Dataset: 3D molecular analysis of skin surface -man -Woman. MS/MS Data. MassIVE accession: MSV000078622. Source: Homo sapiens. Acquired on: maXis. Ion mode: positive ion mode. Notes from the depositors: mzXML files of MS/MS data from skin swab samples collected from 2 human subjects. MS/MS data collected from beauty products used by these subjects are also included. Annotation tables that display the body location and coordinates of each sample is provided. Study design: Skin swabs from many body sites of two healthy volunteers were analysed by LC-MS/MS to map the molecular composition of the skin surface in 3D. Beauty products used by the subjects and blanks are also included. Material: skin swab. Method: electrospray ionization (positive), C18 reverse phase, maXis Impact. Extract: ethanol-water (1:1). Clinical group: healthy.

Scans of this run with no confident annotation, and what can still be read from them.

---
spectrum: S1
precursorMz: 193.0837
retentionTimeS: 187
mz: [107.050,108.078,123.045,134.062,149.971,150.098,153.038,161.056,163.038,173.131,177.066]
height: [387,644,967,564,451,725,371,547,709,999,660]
Composition C9H14NaO3+; not identified further. Another ion of the same compound would help confirm this.

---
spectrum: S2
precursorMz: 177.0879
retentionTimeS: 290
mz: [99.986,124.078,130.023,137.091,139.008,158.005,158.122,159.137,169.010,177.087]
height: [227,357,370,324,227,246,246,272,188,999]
Composition C9H14NaO2+; not identified further. Another ion of the same compound would help confirm this. Some main peaks are unassigned, so the spectrum may be mixed.

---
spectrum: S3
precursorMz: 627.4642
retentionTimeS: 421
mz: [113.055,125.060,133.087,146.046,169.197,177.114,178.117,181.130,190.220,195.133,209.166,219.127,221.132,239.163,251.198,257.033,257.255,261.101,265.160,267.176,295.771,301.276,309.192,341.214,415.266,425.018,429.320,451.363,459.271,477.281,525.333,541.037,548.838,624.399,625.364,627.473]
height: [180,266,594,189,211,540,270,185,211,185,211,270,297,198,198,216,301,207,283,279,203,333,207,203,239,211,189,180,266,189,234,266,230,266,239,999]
Best ion formula, uncertain: C32H67O11+. This scan alone may not settle the call. Some main peaks are unassigned, so the spectrum may be mixed.

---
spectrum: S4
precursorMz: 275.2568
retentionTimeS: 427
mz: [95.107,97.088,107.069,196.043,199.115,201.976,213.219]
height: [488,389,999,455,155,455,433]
Best ion formula, uncertain: C16H35O3+. This scan alone may not settle the call. Some main peaks are unassigned, so the spectrum may be mixed.

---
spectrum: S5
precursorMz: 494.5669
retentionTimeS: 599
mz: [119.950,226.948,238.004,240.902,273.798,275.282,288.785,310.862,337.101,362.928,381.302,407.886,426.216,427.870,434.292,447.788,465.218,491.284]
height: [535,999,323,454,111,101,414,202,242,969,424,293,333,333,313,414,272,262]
Likely inorganic or metal-containing ion. Estimated probability 0.65.

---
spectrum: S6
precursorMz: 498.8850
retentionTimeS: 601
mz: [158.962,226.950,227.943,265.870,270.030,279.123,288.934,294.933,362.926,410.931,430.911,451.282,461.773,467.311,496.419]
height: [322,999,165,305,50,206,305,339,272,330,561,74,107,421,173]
Likely inorganic or metal-containing ion. Estimated probability 0.65.
